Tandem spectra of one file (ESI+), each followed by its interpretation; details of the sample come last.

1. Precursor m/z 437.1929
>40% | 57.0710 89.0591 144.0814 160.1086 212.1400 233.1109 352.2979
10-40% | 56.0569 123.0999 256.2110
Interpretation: Best ion formula, uncertain: C24H30NaO6+. This scan alone may not settle the call. Much of the strong signal is not assigned to this ion. It comes off at 8.3 min.

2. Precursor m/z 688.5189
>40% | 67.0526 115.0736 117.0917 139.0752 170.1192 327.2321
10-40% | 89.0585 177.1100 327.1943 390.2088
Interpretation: The ion is C34H74NO12+. This scan alone may not settle the call. It comes off at 8.3 min.

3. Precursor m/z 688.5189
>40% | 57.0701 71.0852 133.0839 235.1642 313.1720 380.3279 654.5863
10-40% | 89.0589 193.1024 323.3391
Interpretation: The ion is C34H74NO12+. This scan alone may not settle the call. It comes off at 8.3 min.

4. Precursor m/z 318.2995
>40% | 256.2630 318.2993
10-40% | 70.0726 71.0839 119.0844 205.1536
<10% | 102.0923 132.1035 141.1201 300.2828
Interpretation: C18H40NO3+; most likely C18H39NO3 as [M+H]+. No structure assigned. Estimated probability 0.72. It comes off at 8.3 min.
Peak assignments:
102.0923 = C5H12NO+
256.2630 = C16H34NO+ (loss of C2H6O2)
318.2993 = C18H40NO3+ (precursor)

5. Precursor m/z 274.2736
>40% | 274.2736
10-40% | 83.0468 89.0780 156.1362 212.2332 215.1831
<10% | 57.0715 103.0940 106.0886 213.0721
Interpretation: The ion is C16H36NO2+. It comes off at 8.3 min.

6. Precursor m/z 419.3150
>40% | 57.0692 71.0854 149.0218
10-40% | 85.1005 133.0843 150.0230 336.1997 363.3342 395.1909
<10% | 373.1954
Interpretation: Tentatively Diisononyl phthalate, CC(C)CCCCCCOC(=O)c1ccccc1C(=O)OCCCCCCC(C)C or a related isomer (C26H42O4, [M+H]+). This scan alone may not settle the call. Estimated probability 0.65. It comes off at 8.4 min.
Candidates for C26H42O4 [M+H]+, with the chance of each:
Diisononyl phthalate, CC(C)CCCCCCOC(=O)c1ccccc1C(=O)OCCCCCCC(C)C 34%
Bis(3,5,5-trimethylhexyl) phthalate, CC(CCOC(=O)c1ccccc1C(=O)OCCC(C)CC(C)(C)C)CC(C)(C)C 8%
CC(C)CCCCCCCOC(=O)c1ccccc1C(=O)OCCCCCC(C)C 6%
Dinonyl phthalate, CCCCCCCCCOC(=O)c1ccccc1C(=O)OCCCCCCCCC 3%
bis(2,6-dimethylheptyl) benzene-1,2-dicarboxylate, CC(C)CCCC(C)COC(=O)c1ccccc1C(=O)OCC(C)CCCC(C)C 3%
something else 46%
Peak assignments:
57.0692 = C4H9+
71.0854 = C5H11+
85.1005 = C6H13+

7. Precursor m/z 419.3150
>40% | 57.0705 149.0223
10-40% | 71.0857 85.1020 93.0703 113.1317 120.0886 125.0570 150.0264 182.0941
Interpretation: C26H43O4+; most likely C26H42O4 as [M+H]+. No structure assigned. Estimated probability 0.87. It comes off at 8.4 min.
Candidates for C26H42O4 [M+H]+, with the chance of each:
Maxacalcitol, C=C1C(=CC=C2CCCC3(C)C2CCC3C(C)OCCC(C)(C)O)CC(O)CC1O 30%
Diisononyl phthalate, CC(C)CCCCCCOC(=O)c1ccccc1C(=O)OCCCCCCC(C)C 10%
CC(C)CCCCCCCOC(=O)c1ccccc1C(=O)OCCCCCC(C)C 9%
Octyl decyl phthalate, CCCCCCCCCCOC(=O)c1ccccc1C(=O)OCCCCCCCC 4%
something else 47%
Peak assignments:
57.0705 = C4H9+
71.0857 = C5H11+
85.1020 = C6H13+
93.0703 = C7H9+
113.1317 = C8H17+
149.0223 = C8H5O3+
182.0941 = C10H14O3+•

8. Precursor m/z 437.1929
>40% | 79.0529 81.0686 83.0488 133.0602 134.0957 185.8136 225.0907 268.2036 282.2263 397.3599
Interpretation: Best ion formula, uncertain: C24H30NaO6+. This scan alone may not settle the call. Much of the strong signal is not assigned to this ion. It comes off at 8.4 min.

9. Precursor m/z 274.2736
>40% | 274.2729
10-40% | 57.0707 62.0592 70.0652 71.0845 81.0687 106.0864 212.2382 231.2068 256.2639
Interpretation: Tentatively Lauryldiethanolamine, CCCCCCCCCCCCN(CCO)CCO or a related isomer (C16H35NO2, [M+H]+). Estimated probability 0.63. It comes off at 8.4 min.
Candidates, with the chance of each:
Lauryldiethanolamine, CCCCCCCCCCCCN(CCO)CCO as [M+H]+ 44%
Palmitic acid, CCCCCCCCCCCCCCCC(=O)O as [M+NH4]+ 5%
something else 51%
Peak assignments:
57.0707 = C4H9+
62.0592 = C2H8NO+
70.0652 = C4H8N+
71.0845 = C5H11+
106.0864 = C4H12NO2+
212.2382 = C14H30N+ (loss of C2H6O2)
256.2639 = C16H34NO+ (loss of H2O)
274.2729 = C16H36NO2+ (precursor)

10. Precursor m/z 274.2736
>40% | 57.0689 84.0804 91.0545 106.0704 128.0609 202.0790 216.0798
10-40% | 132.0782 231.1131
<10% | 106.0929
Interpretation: Best ion formula, uncertain: C16H36NO2+. Much of the strong signal is not assigned to this ion. It comes off at 8.4 min.

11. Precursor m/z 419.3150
>40% | 57.0703 149.0230
10-40% | 67.0531 69.0685 71.0860 85.1017 87.0439 97.1007 150.0245 296.2979
Interpretation: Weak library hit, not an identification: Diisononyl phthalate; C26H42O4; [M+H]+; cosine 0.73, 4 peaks. Ranked ion formulas (unconfirmed): C26H43O4+ 0.71. Under C26H43O4+: main product ions: 149.0230 C8H5O3+, 97.1007 C7H13+, 87.0439 C4H7O2+, 85.1017 C6H13+, 71.0860 C5H11+, 57.0703 C4H9+. It comes off at 8.4 min.

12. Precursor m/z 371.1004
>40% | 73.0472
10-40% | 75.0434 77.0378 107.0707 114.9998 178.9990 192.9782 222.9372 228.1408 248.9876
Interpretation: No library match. No confident formula. By mass alone: 107.0707 C4H11O3+, 77.0378 C6H5+, 75.0434 C3H7O2+. It comes off at 8.4 min.

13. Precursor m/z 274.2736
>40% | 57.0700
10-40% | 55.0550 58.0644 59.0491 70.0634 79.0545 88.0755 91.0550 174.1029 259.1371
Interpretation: Tentatively Lauryldiethanolamine, CCCCCCCCCCCCN(CCO)CCO or a related isomer (C16H35NO2, [M+H]+). Estimated probability 0.61. It comes off at 8.5 min.
Candidates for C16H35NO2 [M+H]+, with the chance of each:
Lauryldiethanolamine, CCCCCCCCCCCCN(CCO)CCO 44%
3-[decyl(3-hydroxypropyl)amino]propan-1-ol, CCCCCCCCCCN(CCCO)CCCO 7%
something else 49%
Peak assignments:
55.0550 = C4H7+
57.0700 = C4H9+
58.0644 = C3H8N+
59.0491 = C3H7O+
79.0545 = C6H7+
88.0755 = C4H10NO+

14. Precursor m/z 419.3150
>40% | 57.0696 71.0853 149.0227
10-40% | 85.1011
<10% | 163.1446 189.1596 333.1372 363.3344
Interpretation: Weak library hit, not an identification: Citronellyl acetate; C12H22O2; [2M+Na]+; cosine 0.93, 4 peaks. Ranked ion formulas (unconfirmed): C26H43O4+ 0.78. The first would be C26H42O4 as [M+H]+. Under C26H43O4+: peaks explained: 149.0227 C8H5O3+, 85.1011 C6H13+, 71.0853 C5H11+, 57.0696 C4H9+. It comes off at 8.5 min.

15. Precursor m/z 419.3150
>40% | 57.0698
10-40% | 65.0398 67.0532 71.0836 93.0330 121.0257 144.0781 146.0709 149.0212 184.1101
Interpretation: Tentatively Diisononyl phthalate, CC(C)CCCCCCOC(=O)c1ccccc1C(=O)OCCCCCCC(C)C or a related isomer (C26H42O4, [M+H]+). This scan alone may not settle the call. Estimated probability 0.62. It comes off at 8.5 min.
Candidates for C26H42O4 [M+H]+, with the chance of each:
Diisononyl phthalate, CC(C)CCCCCCOC(=O)c1ccccc1C(=O)OCCCCCCC(C)C 10%
Octyl decyl phthalate, CCCCCCCCCCOC(=O)c1ccccc1C(=O)OCCCCCCCC 6%
Bis(3,5,5-trimethylhexyl) phthalate, CC(CCOC(=O)c1ccccc1C(=O)OCCC(C)CC(C)(C)C)CC(C)(C)C 5%
Dinonyl phthalate, CCCCCCCCCOC(=O)c1ccccc1C(=O)OCCCCCCCCC 4%
CC(C)CCCCCCCOC(=O)c1ccccc1C(=O)OCCCCCC(C)C 3%
something else 72%
Peak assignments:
57.0698 = C4H9+
93.0330 = C6H5O+

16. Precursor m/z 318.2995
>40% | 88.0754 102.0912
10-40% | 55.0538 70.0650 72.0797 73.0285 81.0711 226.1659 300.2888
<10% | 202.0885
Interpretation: Best ion formula, uncertain: C18H40NO3+. Estimated probability 0.80. It comes off at 8.5 min.
Peak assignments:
55.0538 = C4H7+
70.0650 = C4H8N+
72.0797 = C4H10N+
73.0285 = C3H5O2+
88.0754 = C4H10NO+
102.0912 = C5H12NO+
300.2888 = C18H38NO2+ (loss of H2O)

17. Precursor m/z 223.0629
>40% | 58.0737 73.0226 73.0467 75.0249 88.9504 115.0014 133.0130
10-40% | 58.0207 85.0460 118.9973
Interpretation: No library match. No confident formula. It comes off at 8.5 min.

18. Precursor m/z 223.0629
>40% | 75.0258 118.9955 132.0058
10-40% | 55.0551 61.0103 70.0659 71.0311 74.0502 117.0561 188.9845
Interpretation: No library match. No confident formula. Losses from the precursor: C6H10O5 to 61.0103. By mass alone: 70.0659 C4H8N+. Often a marker: 70.0659 (proline immonium); isomers are possible. It comes off at 8.6 min.

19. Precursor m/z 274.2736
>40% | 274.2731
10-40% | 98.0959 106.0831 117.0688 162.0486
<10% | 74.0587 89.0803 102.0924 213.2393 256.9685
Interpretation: Best ion formula, uncertain: C16H36NO2+. It comes off at 8.6 min.

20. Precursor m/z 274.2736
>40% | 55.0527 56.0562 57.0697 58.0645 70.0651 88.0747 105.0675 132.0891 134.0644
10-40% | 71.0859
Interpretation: Tentatively Lauryldiethanolamine, CCCCCCCCCCCCN(CCO)CCO or a related isomer (C16H35NO2, [M+H]+). Estimated probability 0.61. It comes off at 8.6 min.
Candidates, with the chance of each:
Lauryldiethanolamine, CCCCCCCCCCCCN(CCO)CCO as [M+H]+ 44%
Palmitic acid, CCCCCCCCCCCCCCCC(=O)O as [M+NH4]+ 8%
something else 48%
Peak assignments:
57.0697 = C4H9+
58.0645 = C3H8N+
70.0651 = C4H8N+
71.0859 = C5H11+
88.0747 = C4H10NO+

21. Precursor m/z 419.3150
>40% | 57.0693 71.0853 85.1015 149.0240
10-40% | 87.0446 121.0995 133.0838 151.1455 161.0968
<10% | 295.1475
Interpretation: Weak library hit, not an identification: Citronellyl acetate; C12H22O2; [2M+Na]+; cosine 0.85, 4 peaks. Ranked ion formulas (unconfirmed): C26H43O4+ 0.80. Under C26H43O4+: fragment formulas: 161.0968 C11H13O+, 149.0240 C8H5O3+, 87.0446 C4H7O2+, 85.1015 C6H13+, 71.0853 C5H11+, 57.0693 C4H9+. It comes off at 8.6 min.

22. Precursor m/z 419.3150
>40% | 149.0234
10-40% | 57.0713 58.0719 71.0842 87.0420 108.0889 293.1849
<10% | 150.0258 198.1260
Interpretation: C26H43O4+; most likely C26H42O4 as [M+H]+. No structure assigned. Class: Benzene and substituted derivatives. Estimated probability 0.86. It comes off at 8.6 min.
Candidates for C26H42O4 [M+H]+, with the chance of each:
Maxacalcitol, C=C1C(=CC=C2CCCC3(C)C2CCC3C(C)OCCC(C)(C)O)CC(O)CC1O 26%
Diisononyl phthalate, CC(C)CCCCCCOC(=O)c1ccccc1C(=O)OCCCCCCC(C)C 4%
Octyl decyl phthalate, CCCCCCCCCCOC(=O)c1ccccc1C(=O)OCCCCCCCC 3%
something else 67%
Peak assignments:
149.0234 = C8H5O3+

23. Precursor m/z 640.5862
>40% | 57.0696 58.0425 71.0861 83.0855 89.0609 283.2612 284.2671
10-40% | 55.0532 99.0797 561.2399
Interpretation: Best ion formula, uncertain: C39H78NO5+. It comes off at 8.6 min.

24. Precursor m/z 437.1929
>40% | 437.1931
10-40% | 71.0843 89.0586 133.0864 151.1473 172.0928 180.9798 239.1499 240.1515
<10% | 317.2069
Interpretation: Best ion formula, uncertain: C24H30NaO6+. This scan alone may not settle the call. It comes off at 8.6 min.

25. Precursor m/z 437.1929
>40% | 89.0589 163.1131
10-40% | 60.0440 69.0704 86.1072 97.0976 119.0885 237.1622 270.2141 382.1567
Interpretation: Best ion formula, uncertain: C24H30NaO6+. This scan alone may not settle the call. It comes off at 8.6 min.

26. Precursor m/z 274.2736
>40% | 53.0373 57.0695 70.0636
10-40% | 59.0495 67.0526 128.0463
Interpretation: The ion is C16H36NO2+. It comes off at 8.7 min.

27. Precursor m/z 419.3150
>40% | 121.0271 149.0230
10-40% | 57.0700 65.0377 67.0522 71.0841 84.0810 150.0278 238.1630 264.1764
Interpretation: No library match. No confident formula. By mass alone: 84.0810 C5H10N+, 65.0377 C5H5+, 57.0700 C4H9+. Often a marker: 84.0810 (lysine or pipecolate immonium); isomers are possible. It comes off at 8.7 min.

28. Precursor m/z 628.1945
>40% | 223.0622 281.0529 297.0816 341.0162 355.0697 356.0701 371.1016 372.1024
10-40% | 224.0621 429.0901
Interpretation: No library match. No confident formula. It comes off at 8.7 min.

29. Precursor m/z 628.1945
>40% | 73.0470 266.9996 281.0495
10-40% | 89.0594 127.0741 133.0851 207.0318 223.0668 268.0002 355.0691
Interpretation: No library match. No confident formula. By mass alone: 89.0594 C4H9O2+. Often a marker: 89.0594 (polyethylene glycol unit); isomers are possible. It comes off at 8.7 min.

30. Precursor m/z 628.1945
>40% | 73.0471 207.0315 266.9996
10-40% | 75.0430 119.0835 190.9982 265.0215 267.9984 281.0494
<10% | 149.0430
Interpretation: Likely siloxane background ion. Estimated probability 0.95. It comes off at 8.7 min.

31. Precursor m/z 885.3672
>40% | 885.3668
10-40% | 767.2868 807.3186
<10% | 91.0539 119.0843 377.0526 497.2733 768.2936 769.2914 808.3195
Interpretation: [M+H]+ of C53H58O8P2; best candidate, uncertain: CC(C)(c1ccccc1)c1ccc(OP2(=O)OCC3(CO2)COP(=O)(Oc2ccc(C(C)(C)c4ccccc4)cc2C(C)(C)c2ccccc2)OC3)c(C(C)(C)c2ccccc2)c1. This scan alone may not settle the call. Estimated probability 0.64. It comes off at 8.7 min.
Candidates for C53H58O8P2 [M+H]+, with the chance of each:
CC(C)(c1ccccc1)c1ccc(OP2(=O)OCC3(CO2)COP(=O)(Oc2ccc(C(C)(C)c4ccccc4)cc2C(C)(C)c2ccccc2)OC3)c(C(C)(C)c2ccccc2)c1 64%
something else 36%
Peak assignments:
91.0539 = C7H7+
807.3186 = C47H53O8P2+ (loss of C6H6)
885.3668 = C53H59O8P2+ (precursor)

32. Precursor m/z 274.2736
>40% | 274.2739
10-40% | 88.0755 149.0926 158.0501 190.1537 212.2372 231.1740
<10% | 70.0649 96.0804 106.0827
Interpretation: Best ion formula, uncertain: C16H36NO2+. Estimated probability 0.89. It comes off at 8.7 min.
Candidates, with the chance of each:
Palmitic acid, CCCCCCCCCCCCCCCC(=O)O as [M+NH4]+ 30%
Lauryldiethanolamine, CCCCCCCCCCCCN(CCO)CCO as [M+H]+ 9%
Methyl pentadecanoate, CCCCCCCCCCCCCCC(=O)OC as [M+NH4]+ 6%
something else 55%
Peak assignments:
70.0649 = C4H8N+
88.0755 = C4H10NO+
96.0804 = C6H10N+
212.2372 = C14H30N+ (loss of C2H6O2)
274.2739 = C16H36NO2+ (precursor)

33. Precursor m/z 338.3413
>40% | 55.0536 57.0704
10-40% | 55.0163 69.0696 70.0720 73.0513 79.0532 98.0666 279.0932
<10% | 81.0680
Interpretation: The ion is C22H44NO+. This scan alone may not settle the call. Estimated probability 0.97. It comes off at 8.8 min.
Peak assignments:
55.0536 = C4H7+
57.0704 = C4H9+
69.0696 = C5H9+

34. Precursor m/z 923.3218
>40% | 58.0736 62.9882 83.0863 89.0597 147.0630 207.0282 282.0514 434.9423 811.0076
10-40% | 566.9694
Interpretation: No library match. No confident formula. By mass alone: 89.0597 C4H9O2+, 83.0863 C6H11+. Often a marker: 89.0597 (polyethylene glycol unit); isomers are possible. It comes off at 8.8 min.

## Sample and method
Instrument: 6545 Q-TOF LC/MS
Study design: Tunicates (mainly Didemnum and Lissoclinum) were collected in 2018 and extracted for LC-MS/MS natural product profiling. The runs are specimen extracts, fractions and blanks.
Run type: blank
Method: Agilent 6545 Q-TOF LC/MS
Title: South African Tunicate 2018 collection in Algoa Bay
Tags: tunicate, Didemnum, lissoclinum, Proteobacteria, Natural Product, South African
